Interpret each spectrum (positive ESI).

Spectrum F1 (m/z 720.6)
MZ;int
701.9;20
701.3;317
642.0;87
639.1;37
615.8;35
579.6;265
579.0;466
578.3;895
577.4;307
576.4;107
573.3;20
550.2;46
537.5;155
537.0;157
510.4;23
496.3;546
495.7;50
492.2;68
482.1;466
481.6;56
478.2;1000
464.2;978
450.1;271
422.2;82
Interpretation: Tentative composition C39H79NO8P+. Observed at 22.8 min.

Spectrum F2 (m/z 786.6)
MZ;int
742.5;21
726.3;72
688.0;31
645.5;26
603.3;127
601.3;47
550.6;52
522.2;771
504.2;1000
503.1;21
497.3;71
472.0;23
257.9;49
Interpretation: Tentative composition C44H85NO8P+. Observed at 24.8 min.

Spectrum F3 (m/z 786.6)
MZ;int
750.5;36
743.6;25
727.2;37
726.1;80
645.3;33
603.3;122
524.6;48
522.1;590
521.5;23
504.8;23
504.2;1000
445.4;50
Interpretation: Tentative composition C44H85NO8P+. Observed at 24.8 min.

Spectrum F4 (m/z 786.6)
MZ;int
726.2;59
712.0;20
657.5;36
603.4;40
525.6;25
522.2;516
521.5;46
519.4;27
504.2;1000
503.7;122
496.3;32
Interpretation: Tentative composition C44H85NO8P+. Observed at 24.9 min.

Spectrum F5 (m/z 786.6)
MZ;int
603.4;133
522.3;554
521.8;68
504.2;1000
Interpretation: Tentative composition C44H85NO8P+. Observed at 24.9 min.

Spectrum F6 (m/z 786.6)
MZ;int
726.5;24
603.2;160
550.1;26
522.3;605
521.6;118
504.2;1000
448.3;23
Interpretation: Tentative composition C44H85NO8P+. Observed at 24.9 min.

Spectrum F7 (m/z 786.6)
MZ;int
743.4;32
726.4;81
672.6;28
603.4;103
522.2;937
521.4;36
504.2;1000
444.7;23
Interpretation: Tentative composition C44H85NO8P+. A better scan would help confirm this. Observed at 25.0 min.

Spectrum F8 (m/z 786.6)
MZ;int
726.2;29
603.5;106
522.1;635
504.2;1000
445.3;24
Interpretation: Tentative composition C44H85NO8P+. Observed at 25.0 min.

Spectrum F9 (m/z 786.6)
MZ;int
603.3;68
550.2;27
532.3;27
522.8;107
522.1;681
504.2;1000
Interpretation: Tentative composition C44H85NO8P+. Observed at 25.0 min.

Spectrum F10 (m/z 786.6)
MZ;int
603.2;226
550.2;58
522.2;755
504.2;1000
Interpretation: Tentative composition C44H85NO8P+. Observed at 25.1 min.

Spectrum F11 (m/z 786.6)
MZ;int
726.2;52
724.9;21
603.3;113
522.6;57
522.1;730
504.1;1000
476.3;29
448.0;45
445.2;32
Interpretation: Tentative composition C44H85NO8P+. Observed at 25.1 min.

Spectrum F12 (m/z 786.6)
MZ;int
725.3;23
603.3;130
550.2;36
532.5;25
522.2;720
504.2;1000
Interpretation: Tentative composition C44H85NO8P+. Observed at 25.2 min.

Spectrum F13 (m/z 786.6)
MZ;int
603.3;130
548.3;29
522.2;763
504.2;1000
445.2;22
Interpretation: Tentative composition C44H85NO8P+. Observed at 25.2 min.

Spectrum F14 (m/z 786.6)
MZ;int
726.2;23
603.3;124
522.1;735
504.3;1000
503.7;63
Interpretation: Tentative composition C44H85NO8P+. A better scan would help confirm this. Observed at 25.3 min.

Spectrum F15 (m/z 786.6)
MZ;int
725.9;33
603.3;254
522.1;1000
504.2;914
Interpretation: Tentative composition C44H85NO8P+. A better scan would help confirm this. Observed at 25.3 min.

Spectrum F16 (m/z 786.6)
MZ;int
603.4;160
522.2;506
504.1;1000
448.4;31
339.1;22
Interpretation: Tentative composition C44H85NO8P+. Observed at 25.3 min.

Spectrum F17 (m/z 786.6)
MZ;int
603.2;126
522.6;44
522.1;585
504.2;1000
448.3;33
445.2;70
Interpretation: Tentative composition C44H85NO8P+. A better scan would help confirm this. Observed at 25.4 min.

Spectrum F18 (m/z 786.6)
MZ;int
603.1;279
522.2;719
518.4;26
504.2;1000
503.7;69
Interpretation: Tentative composition C44H85NO8P+. Observed at 25.4 min.

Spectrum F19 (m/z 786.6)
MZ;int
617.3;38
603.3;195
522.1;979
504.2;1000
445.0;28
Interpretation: Tentative composition C44H85NO8P+. Observed at 25.5 min.

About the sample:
Organism: Homo sapiens
Preparation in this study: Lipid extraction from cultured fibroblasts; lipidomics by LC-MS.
Genotype: PEX11 knockdown
Material: fibroblast cells
Treatment: mock infection
Dataset: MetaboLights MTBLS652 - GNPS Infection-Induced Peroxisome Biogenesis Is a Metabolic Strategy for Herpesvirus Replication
Tags: GNPS Metabolomics MetaboLights
